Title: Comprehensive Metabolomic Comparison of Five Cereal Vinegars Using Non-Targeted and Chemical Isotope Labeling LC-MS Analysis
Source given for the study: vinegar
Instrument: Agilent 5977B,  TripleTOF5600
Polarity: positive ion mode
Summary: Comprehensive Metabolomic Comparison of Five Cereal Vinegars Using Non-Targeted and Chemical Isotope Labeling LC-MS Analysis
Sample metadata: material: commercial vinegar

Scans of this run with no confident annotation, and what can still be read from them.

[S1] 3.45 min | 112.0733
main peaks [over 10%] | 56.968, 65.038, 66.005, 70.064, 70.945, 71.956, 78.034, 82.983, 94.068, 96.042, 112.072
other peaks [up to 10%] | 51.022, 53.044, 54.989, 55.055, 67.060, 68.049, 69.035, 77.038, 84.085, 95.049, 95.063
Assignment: Losses from the precursor: C2H2O to 70.064. Fragments with one fitting formula: 70.064 C4H8N+. Commonly read as 70.064 (proline immonium), though other structures fit.

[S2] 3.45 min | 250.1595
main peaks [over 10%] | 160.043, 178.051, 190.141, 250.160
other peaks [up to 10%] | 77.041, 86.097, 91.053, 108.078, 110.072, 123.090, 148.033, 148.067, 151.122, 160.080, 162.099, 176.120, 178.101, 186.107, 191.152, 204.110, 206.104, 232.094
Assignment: Fragments with one fitting formula: 86.097 C5H12N+. Commonly read as 86.097 (leucine or isoleucine immonium), though other structures fit.

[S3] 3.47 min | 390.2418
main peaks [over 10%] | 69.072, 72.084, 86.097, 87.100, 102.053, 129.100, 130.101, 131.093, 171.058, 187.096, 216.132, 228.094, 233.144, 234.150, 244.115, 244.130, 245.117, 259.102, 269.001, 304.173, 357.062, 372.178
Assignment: Best ion formula, uncertain: C17H33N4O6+. The selected precursor is its M+1 isotope peak.

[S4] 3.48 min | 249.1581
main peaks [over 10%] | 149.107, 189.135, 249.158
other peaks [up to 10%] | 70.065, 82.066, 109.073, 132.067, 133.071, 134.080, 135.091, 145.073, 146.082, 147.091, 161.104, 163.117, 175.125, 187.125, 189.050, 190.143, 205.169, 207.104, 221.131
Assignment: Losses from the precursor: CO2 to 205.169. Fragments with one fitting formula: 146.082 C6H12NO3+, 82.066 C5H8N+, 70.065 C4H8N+.

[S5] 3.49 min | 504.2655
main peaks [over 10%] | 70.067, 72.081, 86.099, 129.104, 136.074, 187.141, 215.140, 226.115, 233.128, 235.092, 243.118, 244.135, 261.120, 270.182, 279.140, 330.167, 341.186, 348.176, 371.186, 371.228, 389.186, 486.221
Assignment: Assigned ions: 270.182 C13H24N3O3+, 261.120 C9H17N4O5+, 235.092 C8H15N2O6+, 226.115 C5H16N5O5+. Best ion formula, uncertain: C21H38N5O9+. Confidence 0.67.
Chance of each structure for C21H37N5O9 [M+H]+: 0.09 CC(C)CC(NC(=O)C(CCC(=O)O)NC(=O)C(CC(=O)O)NC(=O)C(N)CCCCN)C(=O)O; 0.03 CCC(C)C(NC(=O)C(NC(=O)CN)C(C)C)C(=O)NC(CCC(=O)O)C(=O)NC(CO)C(=O)O (in silico); 0.88 something else

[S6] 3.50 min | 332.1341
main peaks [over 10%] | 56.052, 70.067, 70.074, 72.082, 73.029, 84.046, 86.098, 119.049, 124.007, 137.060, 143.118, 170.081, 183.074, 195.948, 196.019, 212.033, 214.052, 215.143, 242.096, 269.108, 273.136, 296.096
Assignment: Losses from the precursor: C6H10O5 to 170.081. Fragments with one fitting formula: 86.098 C5H12N+, 73.029 C3H5O2+. Commonly read as 86.098 (leucine or isoleucine immonium), though other structures fit.

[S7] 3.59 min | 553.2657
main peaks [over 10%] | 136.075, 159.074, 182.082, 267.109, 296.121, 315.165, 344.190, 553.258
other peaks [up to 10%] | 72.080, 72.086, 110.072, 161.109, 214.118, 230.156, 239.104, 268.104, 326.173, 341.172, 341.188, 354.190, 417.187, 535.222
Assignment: Fragments with one fitting formula: 72.080 C4H10N+.

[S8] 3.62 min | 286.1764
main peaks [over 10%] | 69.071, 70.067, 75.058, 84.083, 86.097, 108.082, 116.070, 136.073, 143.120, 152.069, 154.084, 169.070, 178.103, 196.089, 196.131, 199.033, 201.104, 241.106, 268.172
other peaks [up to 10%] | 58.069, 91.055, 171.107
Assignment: Fragments with one fitting formula: 116.070 C5H10NO2+, 108.082 C7H10N+, 91.055 C7H7+, 86.097 C5H12N+. Commonly read as 86.097 (leucine or isoleucine immonium), though other structures fit.

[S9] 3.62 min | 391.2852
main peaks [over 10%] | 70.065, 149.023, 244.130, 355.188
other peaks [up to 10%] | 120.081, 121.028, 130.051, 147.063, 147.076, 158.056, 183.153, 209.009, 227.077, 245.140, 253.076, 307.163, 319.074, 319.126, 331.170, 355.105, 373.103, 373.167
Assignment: Fragments with one fitting formula: 147.076 C5H11N2O3+, 120.081 C8H10N+, 70.065 C4H8N+.

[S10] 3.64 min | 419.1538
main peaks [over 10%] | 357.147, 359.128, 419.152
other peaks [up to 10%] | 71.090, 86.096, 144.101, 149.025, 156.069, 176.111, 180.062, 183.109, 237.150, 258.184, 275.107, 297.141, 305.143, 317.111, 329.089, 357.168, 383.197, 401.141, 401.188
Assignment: Tentative formulas, best first: C20H21F2N4O4+, score 0.52; C20H24FN4O3S+, score 0.48. The first would be C20H20F2N4O4 as [M+H]+. Assuming C20H21F2N4O4+: peaks explained: 401.141 C20H19F2N4O3+, 317.111 C17H15F2N2O2+.

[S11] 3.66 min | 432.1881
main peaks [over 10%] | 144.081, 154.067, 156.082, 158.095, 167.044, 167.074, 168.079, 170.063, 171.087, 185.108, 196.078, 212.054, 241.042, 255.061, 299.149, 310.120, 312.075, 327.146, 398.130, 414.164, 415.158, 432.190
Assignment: Fragments with one fitting formula: 171.087 C6H11N4O2+, 144.081 C10H10N+.

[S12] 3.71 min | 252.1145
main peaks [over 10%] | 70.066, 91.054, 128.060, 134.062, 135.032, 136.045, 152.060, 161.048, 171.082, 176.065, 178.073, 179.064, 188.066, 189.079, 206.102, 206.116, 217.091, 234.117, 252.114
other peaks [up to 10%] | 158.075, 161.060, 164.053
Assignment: Fragments with one fitting formula: 91.054 C7H7+. Commonly read as 91.054 (benzyl or tropylium), though other structures fit.

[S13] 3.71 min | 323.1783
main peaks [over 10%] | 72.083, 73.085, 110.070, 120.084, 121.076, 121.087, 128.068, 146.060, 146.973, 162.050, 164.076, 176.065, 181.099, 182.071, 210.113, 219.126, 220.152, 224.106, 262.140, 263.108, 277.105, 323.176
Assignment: Fragments with one fitting formula: 121.076 C7H9N2+.

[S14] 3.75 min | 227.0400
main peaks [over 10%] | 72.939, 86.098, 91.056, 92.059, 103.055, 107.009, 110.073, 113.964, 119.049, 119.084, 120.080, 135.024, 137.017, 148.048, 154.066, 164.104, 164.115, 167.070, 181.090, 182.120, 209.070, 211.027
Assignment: Fragments with one fitting formula: 103.055 C8H7+, 91.056 C7H7+. Commonly read as 91.056 (benzyl or tropylium), though other structures fit.

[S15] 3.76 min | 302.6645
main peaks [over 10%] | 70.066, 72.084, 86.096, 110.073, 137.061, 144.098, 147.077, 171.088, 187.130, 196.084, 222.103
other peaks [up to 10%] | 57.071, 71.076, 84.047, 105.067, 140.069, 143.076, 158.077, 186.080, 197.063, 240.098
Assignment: Fragments with one fitting formula: 86.096 C5H12N+, 70.066 C4H8N+, 57.071 C4H9+. Commonly read as 86.096 (leucine or isoleucine immonium), 70.066 (proline immonium), though other structures fit.

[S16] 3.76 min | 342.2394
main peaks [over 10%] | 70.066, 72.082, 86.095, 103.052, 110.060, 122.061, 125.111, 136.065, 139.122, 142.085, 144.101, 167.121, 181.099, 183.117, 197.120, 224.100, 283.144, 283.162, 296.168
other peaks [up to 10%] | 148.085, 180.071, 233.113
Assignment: Fragments with one fitting formula: 122.061 C7H8NO+, 70.066 C4H8N+. Commonly read as 70.066 (proline immonium), though other structures fit.

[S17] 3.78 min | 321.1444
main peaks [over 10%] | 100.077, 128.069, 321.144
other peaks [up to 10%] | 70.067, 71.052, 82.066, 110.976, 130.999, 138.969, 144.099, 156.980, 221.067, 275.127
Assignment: Fragments with one fitting formula: 100.077 C5H10NO+, 82.066 C5H8N+.

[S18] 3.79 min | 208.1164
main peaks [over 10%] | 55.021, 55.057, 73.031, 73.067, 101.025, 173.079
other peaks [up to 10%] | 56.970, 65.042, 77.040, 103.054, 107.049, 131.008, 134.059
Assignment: Losses from the precursor: H2O + NH3 to 173.079. Fragments: 107.049 C7H7O+, 101.025 C4H5O3+. Best ion formula, uncertain: C8H18NO5+.

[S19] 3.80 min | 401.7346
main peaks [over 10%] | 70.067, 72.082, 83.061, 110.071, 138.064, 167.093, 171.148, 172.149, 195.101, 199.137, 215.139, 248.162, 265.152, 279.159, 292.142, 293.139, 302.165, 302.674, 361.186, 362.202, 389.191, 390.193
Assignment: Fragments with one fitting formula: 83.061 C4H7N2+, 72.082 C4H10N+.

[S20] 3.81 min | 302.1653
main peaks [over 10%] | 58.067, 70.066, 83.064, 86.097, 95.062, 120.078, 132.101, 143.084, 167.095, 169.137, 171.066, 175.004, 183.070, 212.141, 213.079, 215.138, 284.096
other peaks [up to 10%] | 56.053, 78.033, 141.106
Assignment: Fragments with one fitting formula: 95.062 C5H7N2+, 86.097 C5H12N+, 78.033 C5H4N+. Commonly read as 86.097 (leucine or isoleucine immonium), though other structures fit.

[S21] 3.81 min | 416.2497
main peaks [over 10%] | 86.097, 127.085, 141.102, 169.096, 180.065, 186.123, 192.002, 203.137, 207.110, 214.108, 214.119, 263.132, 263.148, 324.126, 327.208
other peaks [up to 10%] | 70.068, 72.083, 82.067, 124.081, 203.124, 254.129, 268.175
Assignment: Fragments: 214.119 C9H16N3O3+, 186.123 C8H16N3O2+, 141.102 C7H13N2O+, 86.097 C5H12N+. Best ion formula, uncertain: C18H34N5O6+. Confidence 0.54.

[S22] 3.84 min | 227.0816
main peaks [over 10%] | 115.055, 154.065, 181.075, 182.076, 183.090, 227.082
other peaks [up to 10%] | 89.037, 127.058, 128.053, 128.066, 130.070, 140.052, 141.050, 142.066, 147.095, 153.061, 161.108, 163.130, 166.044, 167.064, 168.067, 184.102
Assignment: Peaks explained: 181.075 C12H9N2+, 154.065 C11H8N+, 115.055 C9H7+. C13H11N2O2+; most likely C13H10N2O2 as [M+H]+. No structure assigned.
